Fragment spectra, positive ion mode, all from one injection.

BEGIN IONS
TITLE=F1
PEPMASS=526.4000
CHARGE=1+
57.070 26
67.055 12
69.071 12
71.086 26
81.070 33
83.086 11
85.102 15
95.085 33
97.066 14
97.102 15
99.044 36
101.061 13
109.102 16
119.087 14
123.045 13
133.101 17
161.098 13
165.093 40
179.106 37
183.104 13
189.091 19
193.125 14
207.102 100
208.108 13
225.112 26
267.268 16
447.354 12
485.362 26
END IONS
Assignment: Fragments with one fitting formula: 133.101 C10H13+, 109.102 C8H13+, 101.061 C5H9O2+, 97.102 C7H13+, 97.066 C6H9O+, 95.085 C7H11+, 85.102 C6H13+, 83.086 C6H11+, 81.070 C6H9+, 71.086 C5H11+, 69.071 C5H9+, 67.055 C5H7+, 57.070 C4H9+. Retention time: 6.1 min.

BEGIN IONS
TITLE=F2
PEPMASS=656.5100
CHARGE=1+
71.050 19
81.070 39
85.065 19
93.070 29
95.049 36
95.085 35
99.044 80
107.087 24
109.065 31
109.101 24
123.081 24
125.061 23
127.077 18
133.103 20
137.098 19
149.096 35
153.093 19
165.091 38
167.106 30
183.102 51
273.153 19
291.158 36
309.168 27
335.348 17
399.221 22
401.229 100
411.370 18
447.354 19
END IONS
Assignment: Ion formula C37H70NO8+; adduct and structure open. Likely class: Fatty Acyls. (p = 0.97). Retention time: 6.1 min.
Peak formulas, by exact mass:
  m/z 71.050 C4H7O+
  m/z 81.070 C6H9+
  m/z 85.065 C5H9O+
  m/z 93.070 C7H9+
  m/z 95.049 C6H7O+
  m/z 95.085 C7H11+
  m/z 99.044 C5H7O2+
  m/z 107.087 C8H11+
  m/z 109.065 C7H9O+
  m/z 109.101 C8H13+
  m/z 127.077 C7H11O2+
  m/z 165.091 C10H13O2+
  m/z 167.106 C10H15O2+
  m/z 183.102 C10H15O3+
  m/z 291.158 C17H23O4+
  m/z 309.168 C17H25O5+

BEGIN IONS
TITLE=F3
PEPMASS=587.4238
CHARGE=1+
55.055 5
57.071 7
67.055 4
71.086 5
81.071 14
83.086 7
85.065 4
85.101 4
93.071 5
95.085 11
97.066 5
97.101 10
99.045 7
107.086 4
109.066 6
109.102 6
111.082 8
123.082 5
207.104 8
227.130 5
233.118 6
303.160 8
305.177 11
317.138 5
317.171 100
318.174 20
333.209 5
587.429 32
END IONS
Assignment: Fragments with one fitting formula: 111.082 C7H11O+, 109.102 C8H13+, 109.066 C7H9O+, 99.045 C5H7O2+, 97.101 C7H13+, 97.066 C6H9O+, 95.085 C7H11+, 93.071 C7H9+, 83.086 C6H11+, 81.071 C6H9+, 71.086 C5H11+, 57.071 C4H9+. Retention time: 6.1 min.

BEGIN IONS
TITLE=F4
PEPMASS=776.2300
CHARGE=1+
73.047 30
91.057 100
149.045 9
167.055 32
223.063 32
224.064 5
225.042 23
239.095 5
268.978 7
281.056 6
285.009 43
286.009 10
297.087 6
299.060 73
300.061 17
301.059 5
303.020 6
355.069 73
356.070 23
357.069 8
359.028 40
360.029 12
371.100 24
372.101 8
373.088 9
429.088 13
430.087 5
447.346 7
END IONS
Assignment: Likely siloxane background ion. (p = 0.95). Retention time: 6.1 min.

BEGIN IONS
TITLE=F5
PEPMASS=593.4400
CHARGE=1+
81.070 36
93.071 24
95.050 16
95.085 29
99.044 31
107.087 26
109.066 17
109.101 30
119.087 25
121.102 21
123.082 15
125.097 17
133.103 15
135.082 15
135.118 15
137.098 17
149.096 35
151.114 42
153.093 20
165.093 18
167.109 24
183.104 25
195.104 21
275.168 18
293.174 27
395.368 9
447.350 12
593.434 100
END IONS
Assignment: Fragments with one fitting formula: 109.101 C8H13+, 109.066 C7H9O+, 107.087 C8H11+, 95.085 C7H11+, 95.050 C6H7O+, 93.071 C7H9+, 81.070 C6H9+. Retention time: 6.2 min.

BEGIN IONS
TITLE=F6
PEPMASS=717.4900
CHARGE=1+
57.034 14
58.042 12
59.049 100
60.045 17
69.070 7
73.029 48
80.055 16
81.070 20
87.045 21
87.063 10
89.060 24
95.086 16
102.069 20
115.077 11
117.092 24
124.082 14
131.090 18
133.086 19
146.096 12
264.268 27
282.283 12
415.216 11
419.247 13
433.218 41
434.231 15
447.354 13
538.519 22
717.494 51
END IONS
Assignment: Fragments with one fitting formula: 117.092 C6H13O2+, 115.077 C6H11O2+, 95.086 C7H11+, 89.060 C4H9O2+, 87.045 C4H7O2+, 81.070 C6H9+, 73.029 C3H5O2+, 69.070 C5H9+, 60.045 C2H6NO+, 59.049 C3H7O+, 57.034 C3H5O+. Often a marker: 89.060 (polyethylene glycol unit); isomers are possible. Retention time: 6.2 min.

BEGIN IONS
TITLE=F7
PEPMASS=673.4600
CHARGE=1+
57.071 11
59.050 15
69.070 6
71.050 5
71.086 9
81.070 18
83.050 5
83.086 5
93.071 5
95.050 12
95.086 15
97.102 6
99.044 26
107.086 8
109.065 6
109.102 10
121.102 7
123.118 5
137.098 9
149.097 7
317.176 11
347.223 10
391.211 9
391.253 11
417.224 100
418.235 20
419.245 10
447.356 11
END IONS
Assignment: Fragments with one fitting formula: 123.118 C9H15+, 109.102 C8H13+, 107.086 C8H11+, 97.102 C7H13+, 95.086 C7H11+, 95.050 C6H7O+, 93.071 C7H9+, 83.086 C6H11+, 81.070 C6H9+, 71.086 C5H11+, 69.070 C5H9+, 59.050 C3H7O+, 57.071 C4H9+. Retention time: 6.2 min.

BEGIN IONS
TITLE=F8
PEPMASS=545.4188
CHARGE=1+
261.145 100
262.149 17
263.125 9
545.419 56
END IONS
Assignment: Best ion formula, uncertain: C32H58NaO5+. (p = 0.80). Retention time: 6.2 min.
Peak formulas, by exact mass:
  m/z 261.145 C14H22NaO3+
  m/z 263.125 C13H20NaO4+
  m/z 545.419 C32H58NaO5+ precursor

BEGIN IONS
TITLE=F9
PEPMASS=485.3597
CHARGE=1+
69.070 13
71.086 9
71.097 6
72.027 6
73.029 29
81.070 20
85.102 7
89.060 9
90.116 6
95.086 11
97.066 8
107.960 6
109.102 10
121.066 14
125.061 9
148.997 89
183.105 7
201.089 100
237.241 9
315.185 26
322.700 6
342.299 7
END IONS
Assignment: Fragments with one fitting formula: 125.061 C7H9O2+, 121.066 C8H9O+, 109.102 C8H13+, 97.066 C6H9O+, 95.086 C7H11+, 89.060 C4H9O2+, 85.102 C6H13+, 81.070 C6H9+, 73.029 C3H5O2+, 71.086 C5H11+, 69.070 C5H9+. Retention time: 6.2 min.

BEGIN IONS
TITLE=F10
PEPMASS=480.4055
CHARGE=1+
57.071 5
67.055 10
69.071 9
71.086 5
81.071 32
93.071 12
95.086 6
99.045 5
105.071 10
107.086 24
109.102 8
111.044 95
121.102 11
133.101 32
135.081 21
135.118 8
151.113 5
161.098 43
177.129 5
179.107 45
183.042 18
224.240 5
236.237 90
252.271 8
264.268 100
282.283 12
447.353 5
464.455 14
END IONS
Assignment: Tentative formulas, best first: C29H54NO4+, score 0.69. If C29H54NO4+: peaks explained: 264.268 C18H34N+, 236.237 C16H30N+, 179.107 C11H15O2+, 177.129 C12H17O+, 151.113 C10H15O+, 135.081 C9H11O+, 133.101 C10H13+, 111.044 C6H7O2+, 109.102 C8H13+, 107.086 C8H11+, 105.071 C8H9+, 99.045 C5H7O2+, 95.086 C7H11+, 93.071 C7H9+, 81.071 C6H9+, 71.086 C5H11+, 69.071 C5H9+, 67.055 C5H7+, 57.071 C4H9+. Retention time: 6.2 min.

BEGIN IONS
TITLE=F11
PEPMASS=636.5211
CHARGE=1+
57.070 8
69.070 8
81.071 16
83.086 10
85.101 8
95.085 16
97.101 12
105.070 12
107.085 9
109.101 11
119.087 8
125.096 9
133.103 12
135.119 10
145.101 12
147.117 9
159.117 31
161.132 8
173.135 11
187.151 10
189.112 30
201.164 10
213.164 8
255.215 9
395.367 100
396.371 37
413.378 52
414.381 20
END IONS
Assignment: Ion C38H70NO6+, likely [M+NH4]+ of C38H66O6; structure open. Likely class: Steroids and steroid derivatives. (p = 0.89). Retention time: 6.2 min.
Peak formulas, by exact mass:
  m/z 57.070 C4H9+
  m/z 69.070 C5H9+
  m/z 81.071 C6H9+
  m/z 83.086 C6H11+
  m/z 85.101 C6H13+
  m/z 95.085 C7H11+
  m/z 97.101 C7H13+
  m/z 105.070 C8H9+
  m/z 107.085 C8H11+
  m/z 109.101 C8H13+
  m/z 145.101 C11H13+
  m/z 147.117 C11H15+
  m/z 159.117 C12H15+
  m/z 161.132 C12H17+
  m/z 189.112 C9H17O4+
  m/z 201.164 C15H21+
  m/z 213.164 C16H21+
  m/z 413.378 C29H49O+

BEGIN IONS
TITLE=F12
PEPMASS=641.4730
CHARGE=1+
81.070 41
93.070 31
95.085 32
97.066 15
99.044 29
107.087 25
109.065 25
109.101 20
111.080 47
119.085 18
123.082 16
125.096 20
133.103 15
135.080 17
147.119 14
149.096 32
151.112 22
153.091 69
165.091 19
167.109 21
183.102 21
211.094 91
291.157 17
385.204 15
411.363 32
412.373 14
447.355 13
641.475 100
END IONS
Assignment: Ion C38H66NaO6+, likely [M+Na]+ of C38H66O6; structure open. This ion alone may not settle the call. (p = 0.86). Retention time: 6.2 min.
Peak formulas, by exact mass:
  m/z 81.070 C6H9+
  m/z 93.070 C7H9+
  m/z 95.085 C7H11+
  m/z 97.066 C6H9O+
  m/z 99.044 C5H7O2+
  m/z 107.087 C8H11+
  m/z 109.065 C7H9O+
  m/z 109.101 C8H13+
  m/z 111.080 C7H11O+
  m/z 119.085 C9H11+
  m/z 135.080 C9H11O+
  m/z 151.112 C10H15O+
  m/z 153.091 C9H13O2+
  m/z 165.091 C10H13O2+
  m/z 183.102 C10H15O3+
  m/z 211.094 C9H16NaO4+
  m/z 411.363 C29H47O+
  m/z 641.475 C38H66NaO6+ precursor

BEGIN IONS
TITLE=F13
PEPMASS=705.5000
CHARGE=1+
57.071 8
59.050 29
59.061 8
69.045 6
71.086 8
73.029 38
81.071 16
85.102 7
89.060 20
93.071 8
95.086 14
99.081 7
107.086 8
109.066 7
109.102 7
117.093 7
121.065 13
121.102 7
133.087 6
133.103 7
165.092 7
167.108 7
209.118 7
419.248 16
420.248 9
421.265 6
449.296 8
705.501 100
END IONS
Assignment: Fragments with one fitting formula: 109.102 C8H13+, 109.066 C7H9O+, 107.086 C8H11+, 95.086 C7H11+, 93.071 C7H9+, 89.060 C4H9O2+, 85.102 C6H13+, 81.071 C6H9+, 73.029 C3H5O2+, 71.086 C5H11+, 69.045 C3H5N2+, 59.061 C2H7N2+, 59.050 C3H7O+, 57.071 C4H9+. Often a marker: 89.060 (polyethylene glycol unit); isomers are possible. Retention time: 6.2 min.

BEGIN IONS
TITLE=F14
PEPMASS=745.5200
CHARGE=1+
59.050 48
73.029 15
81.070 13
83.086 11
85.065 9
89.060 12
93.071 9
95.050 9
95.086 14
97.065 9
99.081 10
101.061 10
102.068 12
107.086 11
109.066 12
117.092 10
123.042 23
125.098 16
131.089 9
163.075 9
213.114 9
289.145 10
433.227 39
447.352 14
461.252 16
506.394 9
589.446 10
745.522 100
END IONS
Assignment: Fragments with one fitting formula: 117.092 C6H13O2+, 109.066 C7H9O+, 107.086 C8H11+, 101.061 C5H9O2+, 99.081 C6H11O+, 95.086 C7H11+, 93.071 C7H9+, 89.060 C4H9O2+, 83.086 C6H11+, 81.070 C6H9+, 73.029 C3H5O2+, 59.050 C3H7O+. Often a marker: 89.060 (polyethylene glycol unit); isomers are possible. Retention time: 6.2 min.

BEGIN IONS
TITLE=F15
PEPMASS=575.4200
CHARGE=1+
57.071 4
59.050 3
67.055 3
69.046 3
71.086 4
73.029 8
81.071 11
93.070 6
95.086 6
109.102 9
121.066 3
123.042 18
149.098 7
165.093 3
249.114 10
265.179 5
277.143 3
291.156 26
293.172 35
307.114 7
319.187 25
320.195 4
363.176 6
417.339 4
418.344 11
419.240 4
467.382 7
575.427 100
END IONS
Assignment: Fragments with one fitting formula: 121.066 C8H9O+, 109.102 C8H13+, 95.086 C7H11+, 93.070 C7H9+, 81.071 C6H9+, 73.029 C3H5O2+, 71.086 C5H11+, 69.046 C3H5N2+, 67.055 C5H7+, 59.050 C3H7O+, 57.071 C4H9+. Retention time: 6.2 min.

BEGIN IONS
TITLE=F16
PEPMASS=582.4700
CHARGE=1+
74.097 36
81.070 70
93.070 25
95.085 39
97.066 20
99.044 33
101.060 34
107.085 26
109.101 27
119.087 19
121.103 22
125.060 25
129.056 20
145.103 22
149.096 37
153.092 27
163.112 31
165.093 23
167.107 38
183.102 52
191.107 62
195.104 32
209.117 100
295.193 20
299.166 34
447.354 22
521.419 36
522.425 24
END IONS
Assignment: Tentative formulas, best first: C34H64NO6+, score 0.45. Fragments with one fitting formula: 109.101 C8H13+, 107.085 C8H11+, 97.066 C6H9O+, 95.085 C7H11+, 93.070 C7H9+, 81.070 C6H9+, 74.097 C4H12N+. Retention time: 6.2 min.

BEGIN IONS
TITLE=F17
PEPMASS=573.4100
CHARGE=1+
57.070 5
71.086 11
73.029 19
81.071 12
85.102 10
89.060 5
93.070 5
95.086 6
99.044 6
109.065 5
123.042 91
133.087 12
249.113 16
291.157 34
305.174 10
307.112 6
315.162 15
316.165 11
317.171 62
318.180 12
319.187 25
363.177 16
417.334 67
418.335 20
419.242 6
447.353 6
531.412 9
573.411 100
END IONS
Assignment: Ion C33H58NaO6+, likely [M+Na]+ of C33H58O6; structure open. This scan alone may not settle the call. (p = 0.80). Retention time: 6.2 min.
Peak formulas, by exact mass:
  m/z 57.070 C4H9+
  m/z 71.086 C5H11+
  m/z 73.029 C3H5O2+
  m/z 81.071 C6H9+
  m/z 85.102 C6H13+
  m/z 93.070 C7H9+
  m/z 95.086 C7H11+
  m/z 99.044 C5H7O2+
  m/z 109.065 C7H9O+
  m/z 123.042 C5H8NaO2+
  m/z 249.113 C14H17O4+
  m/z 317.171 C17H26NaO4+
  m/z 319.187 C17H28NaO4+
  m/z 363.177 C18H28NaO6+
  m/z 419.242 C22H36NaO6+
  m/z 573.411 C33H58NaO6+ precursor

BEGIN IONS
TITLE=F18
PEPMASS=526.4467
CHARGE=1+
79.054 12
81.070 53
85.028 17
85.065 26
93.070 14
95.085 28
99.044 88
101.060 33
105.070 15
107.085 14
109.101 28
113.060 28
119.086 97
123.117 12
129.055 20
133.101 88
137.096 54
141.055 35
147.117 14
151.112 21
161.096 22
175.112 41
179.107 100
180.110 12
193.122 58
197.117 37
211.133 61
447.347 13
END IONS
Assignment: Tentative formulas, best first: C31H60NO5+, score 0.70. If C31H60NO5+: assigned ions: 211.133 C12H19O3+, 197.117 C11H17O3+, 193.122 C12H17O2+, 179.107 C11H15O2+, 175.112 C12H15O+, 161.096 C11H13O+, 151.112 C10H15O+, 147.117 C11H15+, 141.055 C7H9O3+, 137.096 C9H13O+, 133.101 C10H13+, 129.055 C6H9O3+, 123.117 C9H15+, 119.086 C9H11+, 113.060 C6H9O2+, 109.101 C8H13+, 107.085 C8H11+, 105.070 C8H9+, 101.060 C5H9O2+, 99.044 C5H7O2+, 95.085 C7H11+, 93.070 C7H9+, 85.065 C5H9O+, 85.028 C4H5O2+, 81.070 C6H9+, 79.054 C6H7+. Retention time: 6.2 min.

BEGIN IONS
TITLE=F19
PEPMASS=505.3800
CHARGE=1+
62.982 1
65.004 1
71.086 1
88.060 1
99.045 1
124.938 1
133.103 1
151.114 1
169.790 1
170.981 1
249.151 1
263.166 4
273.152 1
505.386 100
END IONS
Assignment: Fragments with one fitting formula: 99.045 C5H7O2+, 71.086 C5H11+. Retention time: 6.2 min.

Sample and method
Species: Homo sapiens
Acquired on: Q Exactive
Preparation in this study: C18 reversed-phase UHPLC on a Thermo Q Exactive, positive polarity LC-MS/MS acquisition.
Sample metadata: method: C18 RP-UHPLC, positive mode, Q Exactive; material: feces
Project: ONR HumanStudy
Keywords: Sleep
